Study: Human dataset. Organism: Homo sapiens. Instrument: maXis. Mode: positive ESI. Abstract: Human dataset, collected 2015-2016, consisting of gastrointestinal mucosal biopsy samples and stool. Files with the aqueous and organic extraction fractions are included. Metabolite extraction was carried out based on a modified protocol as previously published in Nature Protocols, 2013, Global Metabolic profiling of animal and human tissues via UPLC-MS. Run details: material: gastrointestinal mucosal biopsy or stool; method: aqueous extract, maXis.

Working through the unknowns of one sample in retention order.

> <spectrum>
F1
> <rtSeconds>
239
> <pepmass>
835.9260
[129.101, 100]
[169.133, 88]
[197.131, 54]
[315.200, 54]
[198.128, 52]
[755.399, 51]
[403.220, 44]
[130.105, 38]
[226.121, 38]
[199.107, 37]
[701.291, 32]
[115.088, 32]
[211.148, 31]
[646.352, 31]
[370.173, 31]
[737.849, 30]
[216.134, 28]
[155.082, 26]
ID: Formula: undetermined. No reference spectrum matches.

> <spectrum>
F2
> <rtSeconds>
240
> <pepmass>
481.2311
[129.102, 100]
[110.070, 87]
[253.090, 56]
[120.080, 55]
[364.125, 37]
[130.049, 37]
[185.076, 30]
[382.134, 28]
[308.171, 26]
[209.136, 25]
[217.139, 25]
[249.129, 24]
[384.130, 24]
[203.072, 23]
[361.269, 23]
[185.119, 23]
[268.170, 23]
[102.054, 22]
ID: Low-mass fragments fit 102.054 C4H8NO2+. Formula: undetermined. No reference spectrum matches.

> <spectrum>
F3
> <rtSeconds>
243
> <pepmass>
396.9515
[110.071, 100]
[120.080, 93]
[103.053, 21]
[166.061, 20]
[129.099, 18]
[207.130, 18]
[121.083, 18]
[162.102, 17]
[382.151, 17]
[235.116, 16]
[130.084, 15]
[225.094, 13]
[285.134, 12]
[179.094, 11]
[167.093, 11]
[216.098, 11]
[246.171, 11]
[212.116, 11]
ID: Formula: undetermined. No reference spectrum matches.

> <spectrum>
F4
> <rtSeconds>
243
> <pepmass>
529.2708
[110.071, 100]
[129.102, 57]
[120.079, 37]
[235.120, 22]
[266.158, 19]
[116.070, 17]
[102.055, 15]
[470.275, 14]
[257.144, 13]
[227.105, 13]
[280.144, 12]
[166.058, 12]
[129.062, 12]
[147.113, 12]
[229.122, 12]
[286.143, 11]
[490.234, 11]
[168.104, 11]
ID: Low-mass fragments fit 116.070 C5H10NO2+, 102.055 C4H8NO2+. Formula: undetermined. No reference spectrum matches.

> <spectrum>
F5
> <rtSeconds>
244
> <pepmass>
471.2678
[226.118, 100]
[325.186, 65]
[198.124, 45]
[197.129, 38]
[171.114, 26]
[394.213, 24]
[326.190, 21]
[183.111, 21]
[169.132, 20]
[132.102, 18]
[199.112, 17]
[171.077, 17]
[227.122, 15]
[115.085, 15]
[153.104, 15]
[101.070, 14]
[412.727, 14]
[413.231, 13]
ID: Low-mass fragments fit 115.085 C5H11N2O+, 101.070 C4H9N2O+. Formula: undetermined. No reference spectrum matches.

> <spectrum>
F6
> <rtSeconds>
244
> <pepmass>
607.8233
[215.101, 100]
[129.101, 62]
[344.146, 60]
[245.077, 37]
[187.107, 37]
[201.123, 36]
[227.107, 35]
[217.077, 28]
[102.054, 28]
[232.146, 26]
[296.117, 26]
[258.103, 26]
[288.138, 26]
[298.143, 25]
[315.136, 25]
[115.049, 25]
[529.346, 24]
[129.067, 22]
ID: Low-mass fragments fit 115.049 C4H7N2O2+, 102.054 C4H8NO2+. Formula: undetermined. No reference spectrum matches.

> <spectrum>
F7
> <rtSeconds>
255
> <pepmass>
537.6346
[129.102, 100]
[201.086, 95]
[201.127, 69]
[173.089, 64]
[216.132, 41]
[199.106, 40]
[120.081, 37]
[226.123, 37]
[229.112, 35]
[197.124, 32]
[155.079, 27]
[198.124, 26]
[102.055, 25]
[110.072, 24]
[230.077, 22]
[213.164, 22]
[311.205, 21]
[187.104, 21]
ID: Low-mass fragments fit 102.055 C4H8NO2+. Formula: undetermined. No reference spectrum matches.

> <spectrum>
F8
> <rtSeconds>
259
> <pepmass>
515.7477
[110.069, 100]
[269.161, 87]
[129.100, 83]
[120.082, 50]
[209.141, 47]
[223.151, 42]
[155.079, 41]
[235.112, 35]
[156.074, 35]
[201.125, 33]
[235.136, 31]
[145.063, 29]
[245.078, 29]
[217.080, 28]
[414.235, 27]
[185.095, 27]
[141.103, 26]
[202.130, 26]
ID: Low-mass fragments fit 141.103 C7H13N2O+. Formula: undetermined. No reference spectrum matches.

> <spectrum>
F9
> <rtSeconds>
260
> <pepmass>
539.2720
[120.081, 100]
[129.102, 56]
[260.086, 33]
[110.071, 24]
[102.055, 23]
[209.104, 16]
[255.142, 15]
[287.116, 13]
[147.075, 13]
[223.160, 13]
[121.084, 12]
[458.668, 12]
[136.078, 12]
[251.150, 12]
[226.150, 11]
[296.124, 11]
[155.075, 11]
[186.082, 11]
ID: Low-mass fragments fit 147.075 C5H11N2O3+, 102.055 C4H8NO2+. Formula: undetermined. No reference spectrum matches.

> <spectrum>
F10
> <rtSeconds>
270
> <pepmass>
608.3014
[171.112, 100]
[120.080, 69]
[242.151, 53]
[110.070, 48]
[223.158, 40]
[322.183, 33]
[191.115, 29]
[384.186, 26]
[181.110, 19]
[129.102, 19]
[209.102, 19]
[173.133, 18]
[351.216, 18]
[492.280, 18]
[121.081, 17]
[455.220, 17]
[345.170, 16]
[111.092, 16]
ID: Low-mass fragments fit 173.133 C13H17+, 111.092 C6H11N2+. Formula: undetermined. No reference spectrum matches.

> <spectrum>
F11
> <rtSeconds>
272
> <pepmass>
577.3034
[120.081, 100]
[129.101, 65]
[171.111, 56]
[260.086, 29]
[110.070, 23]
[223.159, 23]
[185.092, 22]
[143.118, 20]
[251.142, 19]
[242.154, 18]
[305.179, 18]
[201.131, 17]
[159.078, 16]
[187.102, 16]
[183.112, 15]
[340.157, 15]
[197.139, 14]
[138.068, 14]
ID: Low-mass fragments fit 143.118 C7H15N2O+. Formula: undetermined. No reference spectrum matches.

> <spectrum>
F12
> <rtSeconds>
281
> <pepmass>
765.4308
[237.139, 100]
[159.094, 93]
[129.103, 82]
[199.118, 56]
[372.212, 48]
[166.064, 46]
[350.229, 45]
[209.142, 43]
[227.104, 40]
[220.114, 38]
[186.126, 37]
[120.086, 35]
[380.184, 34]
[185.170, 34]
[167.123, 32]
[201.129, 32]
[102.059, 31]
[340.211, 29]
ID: Formula: undetermined. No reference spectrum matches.

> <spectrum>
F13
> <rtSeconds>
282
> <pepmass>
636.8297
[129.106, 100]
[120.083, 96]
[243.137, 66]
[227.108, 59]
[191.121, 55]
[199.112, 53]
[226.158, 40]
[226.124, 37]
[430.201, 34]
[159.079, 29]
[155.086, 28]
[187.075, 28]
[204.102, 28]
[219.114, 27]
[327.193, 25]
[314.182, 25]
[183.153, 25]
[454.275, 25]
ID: Low-mass fragments fit 155.086 C12H11+. Formula: undetermined. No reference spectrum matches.

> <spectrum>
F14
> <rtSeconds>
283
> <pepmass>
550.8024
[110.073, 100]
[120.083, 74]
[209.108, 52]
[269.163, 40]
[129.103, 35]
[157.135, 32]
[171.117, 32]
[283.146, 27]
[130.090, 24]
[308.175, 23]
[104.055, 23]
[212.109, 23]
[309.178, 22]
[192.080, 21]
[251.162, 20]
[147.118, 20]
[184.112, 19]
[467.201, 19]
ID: Low-mass fragments fit 171.117 C13H15+, 147.118 C11H15+. Formula: undetermined. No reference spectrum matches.

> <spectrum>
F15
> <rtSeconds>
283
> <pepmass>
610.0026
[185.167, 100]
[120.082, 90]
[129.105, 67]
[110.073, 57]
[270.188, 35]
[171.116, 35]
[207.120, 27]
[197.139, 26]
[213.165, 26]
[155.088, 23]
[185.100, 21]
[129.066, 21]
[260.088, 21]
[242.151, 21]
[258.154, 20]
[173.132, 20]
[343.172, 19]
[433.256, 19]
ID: Low-mass fragments fit 171.116 C13H15+. Formula: undetermined. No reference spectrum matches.

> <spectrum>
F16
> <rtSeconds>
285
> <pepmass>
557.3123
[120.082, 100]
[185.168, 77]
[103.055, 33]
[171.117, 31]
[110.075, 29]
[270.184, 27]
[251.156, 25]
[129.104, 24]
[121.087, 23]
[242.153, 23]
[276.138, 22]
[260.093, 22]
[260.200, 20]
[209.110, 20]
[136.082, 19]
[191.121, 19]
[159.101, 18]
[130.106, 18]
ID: Low-mass fragments fit 171.117 C13H15+, 103.055 C8H7+. Formula: undetermined. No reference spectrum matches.

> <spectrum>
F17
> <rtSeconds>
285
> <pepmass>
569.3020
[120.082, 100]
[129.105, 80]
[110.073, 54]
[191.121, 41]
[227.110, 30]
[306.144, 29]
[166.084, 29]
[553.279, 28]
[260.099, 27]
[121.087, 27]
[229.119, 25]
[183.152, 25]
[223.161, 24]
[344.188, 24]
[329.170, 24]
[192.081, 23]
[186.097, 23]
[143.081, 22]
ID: Formula: undetermined. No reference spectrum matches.

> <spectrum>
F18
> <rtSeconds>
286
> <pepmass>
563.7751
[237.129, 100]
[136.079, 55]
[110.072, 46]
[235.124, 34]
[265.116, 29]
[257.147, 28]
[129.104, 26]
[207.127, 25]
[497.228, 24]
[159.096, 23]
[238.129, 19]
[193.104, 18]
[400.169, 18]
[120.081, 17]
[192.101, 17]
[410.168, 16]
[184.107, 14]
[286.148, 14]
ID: Formula: undetermined. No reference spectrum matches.

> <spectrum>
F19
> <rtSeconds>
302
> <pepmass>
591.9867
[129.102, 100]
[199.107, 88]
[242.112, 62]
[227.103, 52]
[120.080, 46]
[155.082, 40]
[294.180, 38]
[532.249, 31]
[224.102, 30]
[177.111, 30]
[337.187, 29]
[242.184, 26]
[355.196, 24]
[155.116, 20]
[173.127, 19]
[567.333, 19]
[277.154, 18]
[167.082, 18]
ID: Formula: undetermined. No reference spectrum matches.

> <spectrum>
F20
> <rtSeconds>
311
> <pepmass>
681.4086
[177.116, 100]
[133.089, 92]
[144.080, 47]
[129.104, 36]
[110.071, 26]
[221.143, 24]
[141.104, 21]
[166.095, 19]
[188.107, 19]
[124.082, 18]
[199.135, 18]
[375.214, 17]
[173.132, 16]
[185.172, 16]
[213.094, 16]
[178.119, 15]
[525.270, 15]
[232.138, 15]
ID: Low-mass fragments fit 173.132 C13H17+, 144.080 C10H10N+. Formula: undetermined. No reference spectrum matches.

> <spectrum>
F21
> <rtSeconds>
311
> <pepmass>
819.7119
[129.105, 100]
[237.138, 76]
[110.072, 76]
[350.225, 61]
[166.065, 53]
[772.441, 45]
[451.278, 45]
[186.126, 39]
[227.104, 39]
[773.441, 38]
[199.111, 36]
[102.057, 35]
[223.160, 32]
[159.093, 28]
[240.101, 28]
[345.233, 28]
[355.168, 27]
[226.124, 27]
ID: Formula: undetermined. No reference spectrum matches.

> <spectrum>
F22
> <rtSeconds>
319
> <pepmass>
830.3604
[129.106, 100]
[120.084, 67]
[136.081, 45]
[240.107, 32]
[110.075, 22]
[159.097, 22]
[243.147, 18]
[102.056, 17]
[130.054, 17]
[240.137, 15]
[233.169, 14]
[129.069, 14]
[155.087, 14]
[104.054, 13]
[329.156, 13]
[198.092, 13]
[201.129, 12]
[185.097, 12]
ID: Low-mass fragments fit 102.056 C4H8NO2+. Formula: undetermined. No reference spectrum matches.

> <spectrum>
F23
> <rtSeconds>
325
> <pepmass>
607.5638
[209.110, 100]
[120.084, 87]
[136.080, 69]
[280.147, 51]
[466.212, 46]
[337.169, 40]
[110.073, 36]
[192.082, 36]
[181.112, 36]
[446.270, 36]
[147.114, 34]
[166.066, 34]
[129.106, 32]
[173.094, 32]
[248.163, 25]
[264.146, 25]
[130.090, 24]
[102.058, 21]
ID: The ion is C39H75O4+. A better scan would help confirm this. Much of the strong signal is not assigned to this ion.

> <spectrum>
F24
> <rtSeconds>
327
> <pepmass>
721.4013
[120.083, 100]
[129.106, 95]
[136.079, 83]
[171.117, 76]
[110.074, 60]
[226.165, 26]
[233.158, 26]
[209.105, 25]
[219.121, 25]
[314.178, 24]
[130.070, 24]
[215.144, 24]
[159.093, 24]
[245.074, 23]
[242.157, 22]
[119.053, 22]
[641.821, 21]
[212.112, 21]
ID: Low-mass fragments fit 171.117 C13H15+. Formula: undetermined. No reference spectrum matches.

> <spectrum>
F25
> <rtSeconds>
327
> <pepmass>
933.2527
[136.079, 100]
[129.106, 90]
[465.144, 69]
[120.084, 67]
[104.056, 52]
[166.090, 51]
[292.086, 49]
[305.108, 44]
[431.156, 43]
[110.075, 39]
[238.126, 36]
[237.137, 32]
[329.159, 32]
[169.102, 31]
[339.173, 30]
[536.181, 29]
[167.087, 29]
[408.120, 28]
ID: Formula: undetermined. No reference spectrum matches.
